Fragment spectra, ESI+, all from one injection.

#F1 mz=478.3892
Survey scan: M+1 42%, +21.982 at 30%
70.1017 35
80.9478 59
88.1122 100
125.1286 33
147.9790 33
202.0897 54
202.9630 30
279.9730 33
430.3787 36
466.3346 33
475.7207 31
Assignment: Tentative composition C29H52NO4+. Much of the strong signal is not assigned to this ion. Elutes at 195 s. Collision energy 21.

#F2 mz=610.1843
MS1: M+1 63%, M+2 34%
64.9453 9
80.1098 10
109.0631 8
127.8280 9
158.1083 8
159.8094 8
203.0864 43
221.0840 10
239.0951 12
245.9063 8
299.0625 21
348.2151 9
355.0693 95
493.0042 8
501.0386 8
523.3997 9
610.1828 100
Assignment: Reads as siloxane background ion. This scan alone may not settle the call. Elutes at 195 s. Collision energy 21.

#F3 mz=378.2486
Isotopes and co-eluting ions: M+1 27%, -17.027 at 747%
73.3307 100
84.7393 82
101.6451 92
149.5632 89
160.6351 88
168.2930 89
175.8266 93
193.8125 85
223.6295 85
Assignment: Tentative composition C18H36NO7+. Another ion of the same compound would help confirm this. Much of the strong signal is not assigned to this ion. Elutes at 196 s. Collision energy 21.

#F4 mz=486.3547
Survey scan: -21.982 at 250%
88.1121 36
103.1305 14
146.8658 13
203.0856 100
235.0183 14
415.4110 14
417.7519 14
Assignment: Tentative composition C28H49NNaO4+. Another ion of the same compound would help confirm this. Elutes at 196 s. Collision energy 21.

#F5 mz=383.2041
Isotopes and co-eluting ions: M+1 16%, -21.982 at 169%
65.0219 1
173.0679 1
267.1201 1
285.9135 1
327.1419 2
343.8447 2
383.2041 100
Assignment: [M+Na]+ of C18H32O7; best candidate, uncertain: Tributyl citrate, CCCCOC(=O)CC(O)(CC(=O)OCCCC)C(=O)OCCCC. Elutes at 197 s. Collision energy 21.

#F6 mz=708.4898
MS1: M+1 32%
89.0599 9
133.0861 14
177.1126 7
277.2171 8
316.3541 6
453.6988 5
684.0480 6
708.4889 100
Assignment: C36H70NO12+; most likely C36H66O12 as [M+NH4]+. No structure assigned. This scan alone may not settle the call. Elutes at 197 s. Collision energy 21.
Candidates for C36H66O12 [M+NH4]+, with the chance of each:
- CCCCCCCCc1ccc(OCCOCCOCCOCCOCCOCCOCCOCCOCCOCCOCCO)cc1: 34%
- Octoxynol-11, CC(C)(C)CC(C)(C)c1ccc(OCCOCCOCCOCCOCCOCCOCCOCCOCCOCCOCCO)cc1: 29%
- none of these: 37%
Assigned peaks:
- 708.4889: C36H70NO12+ (precursor)
- 277.2171: C18H29O2+
- 177.1126: C8H17O4+
- 133.0861: C6H13O3+
- 89.0599: C4H9O2+

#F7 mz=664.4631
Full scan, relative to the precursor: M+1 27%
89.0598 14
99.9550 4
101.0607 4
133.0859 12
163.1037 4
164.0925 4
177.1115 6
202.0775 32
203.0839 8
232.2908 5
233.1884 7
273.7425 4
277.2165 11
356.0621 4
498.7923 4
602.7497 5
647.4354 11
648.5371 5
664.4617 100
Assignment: Tentative composition C34H66NO11+. Elutes at 198 s. Collision energy 21.
Candidates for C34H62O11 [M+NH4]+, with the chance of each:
- Oxtoxynol-10, CC(C)(C)CC(C)(C)c1ccc(OCCOCCOCCOCCOCCOCCOCCOCCOCCOCCO)cc1: 13%
- CC(C)(C)c1ccc(OCCOCCOCCOCCOCCOCCOCCOCCOCCOCCO)c(C(C)(C)C)c1: 4%
- none of these: 83%
Assigned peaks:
- 664.4617: C34H66NO11+ (precursor)
- 647.4354: C34H63O11+
- 277.2165: C18H29O2+
- 202.0775: C16H10+•
- 177.1115: C8H17O4+
- 164.0925: C6H14NO4+
- 133.0859: C6H13O3+
- 101.0607: C5H9O2+
- 89.0598: C4H9O2+

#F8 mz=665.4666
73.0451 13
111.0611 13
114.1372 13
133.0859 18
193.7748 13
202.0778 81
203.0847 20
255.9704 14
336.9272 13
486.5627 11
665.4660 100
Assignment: C34H66NO11+; most likely C34H62O11 as [M+NH4]+. No structure assigned. What was isolated is the M+1 isotope of that ion. Elutes at 198 s. Collision energy 21.

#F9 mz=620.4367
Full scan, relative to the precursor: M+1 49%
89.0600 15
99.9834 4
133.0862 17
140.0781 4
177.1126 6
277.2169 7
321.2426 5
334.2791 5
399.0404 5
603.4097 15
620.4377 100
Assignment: [M+NH4]+ of C32H58O10; best candidate, uncertain: Igepal CA, CC(C)(C)CC(C)(C)c1ccc(OCCOCCOCCOCCOCCOCCOCCOCCOCCO)cc1. Likely class: Benzene and substituted derivatives. Elutes at 199 s. Collision energy 21.
Candidates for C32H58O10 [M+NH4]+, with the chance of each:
- Igepal CA, CC(C)(C)CC(C)(C)c1ccc(OCCOCCOCCOCCOCCOCCOCCOCCOCCO)cc1: 66%
- CCCCCCCCc1ccc(OCCOCCOCCOCCOCCOCCOCCOCCOCCO)cc1: 6%
- none of these: 28%
Assigned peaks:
- 620.4377: C32H62NO10+ (precursor)
- 603.4097: C32H59O10+
- 321.2426: C20H33O3+
- 277.2169: C18H29O2+
- 177.1126: C8H17O4+
- 133.0862: C6H13O3+
- 89.0600: C4H9O2+

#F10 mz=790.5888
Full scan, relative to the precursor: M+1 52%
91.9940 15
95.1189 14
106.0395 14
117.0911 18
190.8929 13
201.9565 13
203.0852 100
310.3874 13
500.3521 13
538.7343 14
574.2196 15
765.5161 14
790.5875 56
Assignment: Unknown. Elutes at 200 s. Collision energy 21.

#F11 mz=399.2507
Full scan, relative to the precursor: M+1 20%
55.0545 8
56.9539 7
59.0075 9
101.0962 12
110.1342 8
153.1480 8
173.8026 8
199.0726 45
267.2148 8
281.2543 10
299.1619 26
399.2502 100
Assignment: [M+H]+ of C18H39O7P; best candidate, uncertain: Tri(butoxyethyl)phosphate, CCCCOCCOP(=O)(OCCOCCCC)OCCOCCCC. Likely class: Organic phosphoric acids and derivatives. Elutes at 201 s. Collision energy 21.
Candidates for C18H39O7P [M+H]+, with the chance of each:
- Tri(butoxyethyl)phosphate, CCCCOCCOP(=O)(OCCOCCCC)OCCOCCCC: 71%
- tris[1-(2-methylpropoxy)ethyl] phosphate, CC(C)COC(C)OP(=O)(OC(C)OCC(C)C)OC(C)OCC(C)C: 7%
- none of these: 22%
Assigned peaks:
- 399.2502: C18H40O7P+ (precursor)
- 299.1619: C12H28O6P+
- 199.0726: C6H16O5P+
- 101.0962: C6H13O+
- 55.0545: C4H7+

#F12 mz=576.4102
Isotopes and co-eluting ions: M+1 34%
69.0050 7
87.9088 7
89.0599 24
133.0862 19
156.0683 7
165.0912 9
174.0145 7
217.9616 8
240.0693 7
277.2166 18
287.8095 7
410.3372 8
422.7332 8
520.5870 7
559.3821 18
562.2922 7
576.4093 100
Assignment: The ion is C30H58NO9+. This scan alone may not settle the call. Elutes at 202 s. Collision energy 21.

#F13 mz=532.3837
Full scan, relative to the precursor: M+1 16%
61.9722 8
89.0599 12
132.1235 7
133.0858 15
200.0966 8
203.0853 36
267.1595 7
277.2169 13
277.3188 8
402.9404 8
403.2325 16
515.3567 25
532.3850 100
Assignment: [M+NH4]+ of C28H50O8, probably CC(C)(C)CC(C)(C)c1ccc(OCCOCCOCCOCCOCCOCCOCCO)cc1. Likely class: Benzene and substituted derivatives. This scan alone may not settle the call. Elutes at 205 s. Collision energy 21.
Candidates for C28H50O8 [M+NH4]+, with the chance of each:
- CC(C)(C)CC(C)(C)c1ccc(OCCOCCOCCOCCOCCOCCOCCO)cc1: 73%
- none of these: 27%
Assigned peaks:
- 532.3850: C28H54NO8+ (precursor)
- 515.3567: C28H51O8+
- 403.2325: C20H35O8+ (*c1ccc(OCCOCCOCCOCCOCCOCCOCCO)cc1)
- 277.2169: C18H29O2+ (*CCOCCOc1ccc(C(C)(C)CC(C)(C)C)cc1)
- 267.1595: C15H23O4+
- 203.0853: C16H11+

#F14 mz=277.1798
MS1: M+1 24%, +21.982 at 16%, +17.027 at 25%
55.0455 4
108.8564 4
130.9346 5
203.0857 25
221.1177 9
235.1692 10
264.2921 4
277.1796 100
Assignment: Tentative composition C17H25O3+. Elutes at 205 s. Collision energy 21.

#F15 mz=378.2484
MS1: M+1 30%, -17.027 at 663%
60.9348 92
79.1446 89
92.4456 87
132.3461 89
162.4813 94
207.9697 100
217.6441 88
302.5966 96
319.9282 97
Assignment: The ion is C18H36NO7+. Another ion of the same compound would help confirm this. Much of the strong signal is not assigned to this ion. Elutes at 205 s. Collision energy 21.

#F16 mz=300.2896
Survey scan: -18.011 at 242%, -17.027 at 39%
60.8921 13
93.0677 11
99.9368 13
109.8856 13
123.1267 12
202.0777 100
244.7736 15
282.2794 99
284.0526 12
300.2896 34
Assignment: C18H38NO2+; most likely C18H37NO2 as [M+H]+. No structure assigned. Much of the strong signal is not assigned to this ion. Elutes at 206 s. Collision energy 21.

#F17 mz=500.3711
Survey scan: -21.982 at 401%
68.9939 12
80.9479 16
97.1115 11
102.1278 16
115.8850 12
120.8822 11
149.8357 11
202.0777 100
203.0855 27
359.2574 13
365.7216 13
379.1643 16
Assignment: Tentative composition C29H51NNaO4+. Another ion of the same compound would help confirm this. Elutes at 206 s. Collision energy 21.

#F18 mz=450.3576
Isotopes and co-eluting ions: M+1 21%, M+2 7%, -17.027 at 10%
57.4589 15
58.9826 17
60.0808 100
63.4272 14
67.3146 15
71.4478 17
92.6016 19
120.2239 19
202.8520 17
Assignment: Tentative composition C27H48NO4+. This scan alone may not settle the call. Much of the strong signal is not assigned to this ion. Elutes at 208 s. Collision energy 21.

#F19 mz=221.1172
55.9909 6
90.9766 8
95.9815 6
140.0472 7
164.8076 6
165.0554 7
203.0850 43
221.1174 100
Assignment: The ion is C13H17O3+. This scan alone may not settle the call. Elutes at 208 s. Collision energy 21.

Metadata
Organism or sample type: Homo sapiens; human cytomegalovirus
Mass spectrometer: Thermo Orbitrap Exploris 240
Sample metadata: time: 72 hours post infection; strain: primary human foreskin fibroblasts (HFF); material: cultured primary fibroblast cells; treatment: HCMV infection with phosphonoacetic acid; dose: 100 ug/mL; method: positive mode, reversed phase C18
Project: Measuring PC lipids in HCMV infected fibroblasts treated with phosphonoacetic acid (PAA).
